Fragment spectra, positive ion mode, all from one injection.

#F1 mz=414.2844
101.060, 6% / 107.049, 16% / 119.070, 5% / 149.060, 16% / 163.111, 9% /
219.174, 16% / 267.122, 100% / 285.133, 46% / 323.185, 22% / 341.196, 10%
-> Small ions: 163.111 C11H15O+, 119.070 C5H11O3+, 107.049 C7H7O+, 101.060 C5H9O2+. RT = 9.3 min

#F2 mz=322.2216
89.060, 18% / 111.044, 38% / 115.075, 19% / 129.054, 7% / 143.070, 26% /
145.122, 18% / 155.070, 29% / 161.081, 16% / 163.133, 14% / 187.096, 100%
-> Small ions: 163.133 C8H19O3+, 161.081 C7H13O4+, 145.122 C8H17O2+, 115.075 C6H11O2+, 111.044 C6H7O2+, 89.060 C4H9O2+. RT = 9.3 min

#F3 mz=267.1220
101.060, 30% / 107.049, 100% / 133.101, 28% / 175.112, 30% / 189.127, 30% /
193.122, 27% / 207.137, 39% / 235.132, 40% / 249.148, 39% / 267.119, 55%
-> Small ions: 107.049 C7H7O+, 101.060 C5H9O2+. RT = 9.3 min

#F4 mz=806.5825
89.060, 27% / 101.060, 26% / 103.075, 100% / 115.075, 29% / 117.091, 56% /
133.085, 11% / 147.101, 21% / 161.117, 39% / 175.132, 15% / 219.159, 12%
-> Small ions: 161.117 C8H17O3+, 147.101 C7H15O3+, 117.091 C6H13O2+, 115.075 C6H11O2+, 103.075 C5H11O2+, 101.060 C5H9O2+, 89.060 C4H9O2+. RT = 9.3 min

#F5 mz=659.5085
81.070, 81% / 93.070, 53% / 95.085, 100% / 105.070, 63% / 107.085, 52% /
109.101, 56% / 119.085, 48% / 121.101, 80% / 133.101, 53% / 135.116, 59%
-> Small ions: 135.116 C10H15+, 121.101 C9H13+, 119.085 C9H11+, 109.101 C8H13+, 107.085 C8H11+, 105.070 C8H9+, 95.085 C7H11+, 93.070 C7H9+, 81.070 C6H9+. RT = 9.3 min

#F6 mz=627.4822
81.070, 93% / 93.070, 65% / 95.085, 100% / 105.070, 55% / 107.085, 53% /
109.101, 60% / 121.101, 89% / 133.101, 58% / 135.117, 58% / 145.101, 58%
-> Small ions: 135.117 C10H15+, 121.101 C9H13+, 109.101 C8H13+, 107.085 C8H11+, 105.070 C8H9+, 95.085 C7H11+, 93.070 C7H9+, 81.070 C6H9+. RT = 9.4 min

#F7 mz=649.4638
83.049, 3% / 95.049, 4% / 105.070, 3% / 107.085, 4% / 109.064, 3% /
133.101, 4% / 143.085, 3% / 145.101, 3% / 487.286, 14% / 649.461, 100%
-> Small ions: 143.085 C11H11+, 109.064 C7H9O+, 107.085 C8H11+, 105.070 C8H9+, 95.049 C6H7O+, 83.049 C5H7O+. RT = 9.4 min

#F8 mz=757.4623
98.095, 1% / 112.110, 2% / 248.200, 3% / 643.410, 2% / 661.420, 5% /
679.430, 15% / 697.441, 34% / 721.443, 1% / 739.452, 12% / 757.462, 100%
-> Unassigned. RT = 9.4 min
